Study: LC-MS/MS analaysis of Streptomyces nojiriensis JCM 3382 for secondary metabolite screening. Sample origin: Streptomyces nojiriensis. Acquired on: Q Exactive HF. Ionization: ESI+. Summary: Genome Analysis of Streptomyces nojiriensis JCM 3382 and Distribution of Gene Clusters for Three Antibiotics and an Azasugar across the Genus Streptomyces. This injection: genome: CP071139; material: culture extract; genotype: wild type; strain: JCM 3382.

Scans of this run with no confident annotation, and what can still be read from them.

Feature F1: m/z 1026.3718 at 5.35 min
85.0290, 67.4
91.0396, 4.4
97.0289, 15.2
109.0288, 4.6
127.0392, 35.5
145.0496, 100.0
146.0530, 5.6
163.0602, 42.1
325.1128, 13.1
Fragments with one fitting formula: 145.0496 C6H9O4+, 127.0392 C6H7O3+, 85.0290 C4H5O2+.

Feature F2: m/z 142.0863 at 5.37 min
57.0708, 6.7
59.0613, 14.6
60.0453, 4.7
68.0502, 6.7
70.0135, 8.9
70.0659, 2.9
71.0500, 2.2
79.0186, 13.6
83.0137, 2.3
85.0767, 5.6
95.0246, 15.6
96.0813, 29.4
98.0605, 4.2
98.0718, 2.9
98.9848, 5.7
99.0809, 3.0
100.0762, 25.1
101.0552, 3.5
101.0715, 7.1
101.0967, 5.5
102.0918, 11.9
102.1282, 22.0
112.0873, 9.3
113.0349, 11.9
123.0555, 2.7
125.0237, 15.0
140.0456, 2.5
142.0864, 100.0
Fragment formulas: 100.0762 C5H10NO+, 96.0813 C6H10N+, 79.0186 C5H3O+, 68.0502 C4H6N+, 60.0453 C2H6NO+, 57.0708 C4H9+. Composition C7H12NO2+; not identified further.

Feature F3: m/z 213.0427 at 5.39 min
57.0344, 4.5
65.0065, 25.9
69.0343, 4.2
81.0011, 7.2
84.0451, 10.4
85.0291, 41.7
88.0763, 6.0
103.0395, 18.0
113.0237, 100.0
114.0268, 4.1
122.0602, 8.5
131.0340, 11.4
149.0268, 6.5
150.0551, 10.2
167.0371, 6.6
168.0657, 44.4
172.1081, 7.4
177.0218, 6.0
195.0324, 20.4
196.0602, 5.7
Ranked ion formulas (unconfirmed): C8H10N2O3P+ (70% of fragment height). The first would be C8H9N2O3P as [M+H]+. Neutral losses: H2O to 195.0324. Fragments with one fitting formula: 103.0395 C4H7O3+, 85.0291 C4H5O2+, 84.0451 C4H6NO+.

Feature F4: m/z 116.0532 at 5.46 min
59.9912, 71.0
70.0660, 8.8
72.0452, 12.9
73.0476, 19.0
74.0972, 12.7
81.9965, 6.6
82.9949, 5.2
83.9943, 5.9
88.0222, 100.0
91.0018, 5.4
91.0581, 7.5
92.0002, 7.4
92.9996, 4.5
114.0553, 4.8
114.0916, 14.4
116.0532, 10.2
Peaks explained: 88.0222 C3H6NS+, 59.9912 CH2NS+. Ion C5H10NS+, likely [M+H]+ of C5H9NS; structure open. Estimated probability 0.89.
Possible structures for C5H9NS [M+H]+ (probability): Butyl isothiocyanate, CCCCN=C=S: 0.29; butyl thiocyanate, CCCCSC#N: 0.07; 2-isothiocyanatobutane, CCC(C)N=C=S: 0.05; none of these: 0.59

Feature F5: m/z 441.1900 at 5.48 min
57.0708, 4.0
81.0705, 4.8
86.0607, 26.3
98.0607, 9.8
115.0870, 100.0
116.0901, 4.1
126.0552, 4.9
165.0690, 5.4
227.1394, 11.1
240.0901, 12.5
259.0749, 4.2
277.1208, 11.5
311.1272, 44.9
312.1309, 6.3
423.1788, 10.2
Fragments with one fitting formula: 115.0870 C5H11N2O+, 98.0607 C5H8NO+, 86.0607 C4H8NO+.

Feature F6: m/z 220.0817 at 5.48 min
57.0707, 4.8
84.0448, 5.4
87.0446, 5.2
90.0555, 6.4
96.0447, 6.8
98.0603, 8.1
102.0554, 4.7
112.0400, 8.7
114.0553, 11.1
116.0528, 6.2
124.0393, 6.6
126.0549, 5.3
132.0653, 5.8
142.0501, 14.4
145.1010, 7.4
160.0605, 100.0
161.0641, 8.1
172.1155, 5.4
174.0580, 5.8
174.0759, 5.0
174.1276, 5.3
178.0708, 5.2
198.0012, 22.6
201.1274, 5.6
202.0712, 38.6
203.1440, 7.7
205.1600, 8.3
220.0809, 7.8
Ion C8H14NO6+, likely [M+H]+ of C8H13NO6; structure open. Estimated probability 0.79.
Possible structures for C8H13NO6 [M+H]+ (probability): CC(=O)NC1C(=O)OC(CO)C(O)C1O: 0.18; none of these: 0.82

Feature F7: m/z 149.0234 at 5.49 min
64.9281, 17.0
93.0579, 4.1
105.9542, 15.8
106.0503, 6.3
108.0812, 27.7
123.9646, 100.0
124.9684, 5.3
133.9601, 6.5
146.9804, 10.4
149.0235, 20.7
Composition C8H5O3+; not identified further. May be an in-source fragment. Much of the strong signal is not assigned to this ion.

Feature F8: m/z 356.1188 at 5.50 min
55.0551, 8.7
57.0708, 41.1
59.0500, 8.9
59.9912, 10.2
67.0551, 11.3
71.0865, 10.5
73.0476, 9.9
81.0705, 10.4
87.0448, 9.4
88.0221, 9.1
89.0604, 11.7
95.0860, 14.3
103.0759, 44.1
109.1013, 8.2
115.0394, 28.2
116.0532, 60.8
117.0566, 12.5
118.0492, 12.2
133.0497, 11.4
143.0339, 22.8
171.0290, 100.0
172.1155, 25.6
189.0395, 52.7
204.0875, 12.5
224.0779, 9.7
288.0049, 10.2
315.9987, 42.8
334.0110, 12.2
Assigned ions: 189.0395 C7H9O6+, 171.0290 C7H7O5+, 103.0759 C5H11O2+, 57.0708 C4H9+. Ion C12H22NO11+, likely [M+NH4]+ of C12H18O11; structure open. Estimated probability 0.86.

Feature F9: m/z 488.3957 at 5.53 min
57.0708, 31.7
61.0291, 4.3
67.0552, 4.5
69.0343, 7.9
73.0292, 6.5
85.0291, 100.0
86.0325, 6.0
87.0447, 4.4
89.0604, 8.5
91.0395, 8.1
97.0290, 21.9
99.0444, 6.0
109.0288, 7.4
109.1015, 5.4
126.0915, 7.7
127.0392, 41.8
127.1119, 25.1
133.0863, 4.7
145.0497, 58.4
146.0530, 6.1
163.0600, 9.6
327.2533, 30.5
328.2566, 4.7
Fragments with one fitting formula: 145.0497 C6H9O4+, 127.0392 C6H7O3+, 85.0291 C4H5O2+.

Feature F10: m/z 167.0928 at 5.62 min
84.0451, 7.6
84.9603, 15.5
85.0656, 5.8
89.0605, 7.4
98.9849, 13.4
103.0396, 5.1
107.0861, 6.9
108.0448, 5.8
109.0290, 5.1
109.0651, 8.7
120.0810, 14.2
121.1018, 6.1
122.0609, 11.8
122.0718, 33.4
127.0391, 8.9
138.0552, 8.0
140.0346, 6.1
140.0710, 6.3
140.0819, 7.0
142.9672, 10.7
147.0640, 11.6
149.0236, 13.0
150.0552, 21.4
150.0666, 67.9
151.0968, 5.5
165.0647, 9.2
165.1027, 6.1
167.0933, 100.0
Ion C7H11N4O+, likely [M+H]+ of C7H10N4O; structure open.

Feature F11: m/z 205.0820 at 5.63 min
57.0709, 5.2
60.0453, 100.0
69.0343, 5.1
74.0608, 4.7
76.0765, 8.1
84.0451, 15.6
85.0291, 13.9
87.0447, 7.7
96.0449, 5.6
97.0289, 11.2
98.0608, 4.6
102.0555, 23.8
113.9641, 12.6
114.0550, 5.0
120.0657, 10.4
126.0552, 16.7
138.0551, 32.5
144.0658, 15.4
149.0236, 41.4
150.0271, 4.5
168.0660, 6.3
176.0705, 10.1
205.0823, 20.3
Fragments with one fitting formula: 138.0551 C7H8NO2+, 126.0552 C6H8NO2+, 102.0555 C4H8NO2+.

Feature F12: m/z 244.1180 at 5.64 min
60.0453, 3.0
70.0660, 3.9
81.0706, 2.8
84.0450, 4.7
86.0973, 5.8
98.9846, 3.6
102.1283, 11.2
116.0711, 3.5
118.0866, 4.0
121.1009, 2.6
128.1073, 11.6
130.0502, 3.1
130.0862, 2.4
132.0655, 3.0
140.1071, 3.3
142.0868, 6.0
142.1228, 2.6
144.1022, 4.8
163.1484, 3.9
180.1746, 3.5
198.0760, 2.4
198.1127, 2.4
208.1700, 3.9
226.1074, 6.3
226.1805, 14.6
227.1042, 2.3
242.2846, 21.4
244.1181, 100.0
Fragment formulas: 226.1074 C11H16NO4+, 144.1022 C7H14NO2+, 142.0868 C7H12NO2+, 128.1073 C7H14NO+, 86.0973 C5H12N+, 84.0450 C4H6NO+. Ion C11H18NO5+, likely [M+H]+ of C11H17NO5; structure open. Estimated probability 0.78.

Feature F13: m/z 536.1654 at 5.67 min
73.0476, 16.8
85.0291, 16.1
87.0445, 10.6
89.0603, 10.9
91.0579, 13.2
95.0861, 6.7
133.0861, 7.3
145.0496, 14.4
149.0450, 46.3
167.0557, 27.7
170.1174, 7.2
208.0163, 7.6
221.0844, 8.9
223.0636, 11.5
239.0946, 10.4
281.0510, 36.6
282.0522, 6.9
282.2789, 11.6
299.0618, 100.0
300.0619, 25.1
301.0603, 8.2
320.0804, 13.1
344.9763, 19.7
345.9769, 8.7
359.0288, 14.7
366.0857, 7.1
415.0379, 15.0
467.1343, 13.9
Fragments with one fitting formula: 149.0450 C5H9O5+, 145.0496 C6H9O4+, 89.0603 C4H9O2+.

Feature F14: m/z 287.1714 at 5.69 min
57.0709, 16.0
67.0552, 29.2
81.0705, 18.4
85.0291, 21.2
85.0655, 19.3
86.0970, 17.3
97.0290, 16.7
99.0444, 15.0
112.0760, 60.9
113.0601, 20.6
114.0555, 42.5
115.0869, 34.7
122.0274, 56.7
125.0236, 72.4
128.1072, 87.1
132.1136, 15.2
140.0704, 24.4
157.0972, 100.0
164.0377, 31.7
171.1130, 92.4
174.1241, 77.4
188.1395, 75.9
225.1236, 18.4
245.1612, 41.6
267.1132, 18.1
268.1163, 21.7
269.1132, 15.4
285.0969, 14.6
Assigned ions: 171.1130 C8H15N2O2+, 157.0972 C7H13N2O2+, 128.1072 C7H14NO+. Tentative composition C12H23N4O4+. Estimated probability 0.66.

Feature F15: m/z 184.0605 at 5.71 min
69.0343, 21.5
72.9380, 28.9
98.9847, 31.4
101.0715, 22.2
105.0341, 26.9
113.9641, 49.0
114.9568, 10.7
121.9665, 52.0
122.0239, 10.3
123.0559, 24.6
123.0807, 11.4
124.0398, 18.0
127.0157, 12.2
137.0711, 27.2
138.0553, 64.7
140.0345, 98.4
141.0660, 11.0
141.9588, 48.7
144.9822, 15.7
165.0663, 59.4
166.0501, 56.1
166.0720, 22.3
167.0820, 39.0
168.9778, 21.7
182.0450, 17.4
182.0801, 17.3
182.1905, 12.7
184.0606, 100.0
Main product ions: 166.0501 C8H8NO3+, 140.0345 C6H6NO3+, 138.0553 C7H8NO2+, 105.0341 C7H5O+. Ion C8H10NO4+, likely [M+H]+ of C8H9NO4; structure open.

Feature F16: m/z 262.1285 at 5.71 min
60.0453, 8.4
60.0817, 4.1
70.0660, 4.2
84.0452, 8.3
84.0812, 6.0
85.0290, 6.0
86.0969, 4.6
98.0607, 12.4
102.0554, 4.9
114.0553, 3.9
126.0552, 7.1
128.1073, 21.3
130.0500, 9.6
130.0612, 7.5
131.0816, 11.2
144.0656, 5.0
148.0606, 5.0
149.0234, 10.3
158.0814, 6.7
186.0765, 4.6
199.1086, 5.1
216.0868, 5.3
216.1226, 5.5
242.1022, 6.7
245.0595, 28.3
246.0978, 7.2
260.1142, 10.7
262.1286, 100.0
Fragments: 149.0234 C8H5O3+, 128.1073 C7H14NO+, 98.0607 C5H8NO+. Tentative composition C11H20NO6+. Estimated probability 0.77.

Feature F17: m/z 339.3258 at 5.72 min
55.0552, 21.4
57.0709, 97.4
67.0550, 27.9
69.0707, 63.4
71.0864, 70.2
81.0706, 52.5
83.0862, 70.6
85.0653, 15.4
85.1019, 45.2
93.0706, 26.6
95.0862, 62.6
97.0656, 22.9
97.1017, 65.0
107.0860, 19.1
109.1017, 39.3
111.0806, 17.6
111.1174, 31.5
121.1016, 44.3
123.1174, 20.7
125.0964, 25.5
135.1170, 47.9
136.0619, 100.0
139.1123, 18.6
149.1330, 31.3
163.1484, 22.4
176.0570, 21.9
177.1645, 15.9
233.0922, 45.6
Main product ions: 83.0862 C6H11+, 57.0709 C4H9+. Composition C22H43O2+; not identified further. Estimated probability 1.00.

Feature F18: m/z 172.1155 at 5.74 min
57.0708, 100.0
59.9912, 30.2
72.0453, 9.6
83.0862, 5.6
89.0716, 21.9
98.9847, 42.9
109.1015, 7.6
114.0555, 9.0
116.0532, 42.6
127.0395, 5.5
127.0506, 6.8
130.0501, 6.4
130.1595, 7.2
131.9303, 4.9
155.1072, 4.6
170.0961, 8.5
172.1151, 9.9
Tentative composition C9H18NS+. This spectrum alone may not be enough to confirm it. Estimated probability 0.81.
Possible structures for C9H17NS [M+H]+ (probability): CC(C)CCCCCN=C=S (in silico): 0.11; 1-isothiocyanato-2,4,4-trimethylpentane, CC(CN=C=S)CC(C)(C)C: 0.07; 2-isothiocyanato-2,4,4-trimethylpentane, CC(C)(C)CC(C)(C)N=C=S: 0.05; none of these: 0.77

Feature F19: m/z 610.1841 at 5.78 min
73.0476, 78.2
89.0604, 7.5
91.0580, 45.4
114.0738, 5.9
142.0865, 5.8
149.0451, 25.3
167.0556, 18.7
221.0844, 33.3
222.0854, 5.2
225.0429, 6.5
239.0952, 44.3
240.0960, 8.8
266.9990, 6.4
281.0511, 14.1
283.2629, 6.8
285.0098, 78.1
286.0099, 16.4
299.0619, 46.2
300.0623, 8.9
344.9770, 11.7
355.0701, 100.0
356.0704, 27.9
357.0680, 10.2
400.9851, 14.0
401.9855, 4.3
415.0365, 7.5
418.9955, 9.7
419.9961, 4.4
Fragments with one fitting formula: 149.0451 C5H9O5+, 142.0865 C7H12NO2+, 89.0604 C4H9O2+.
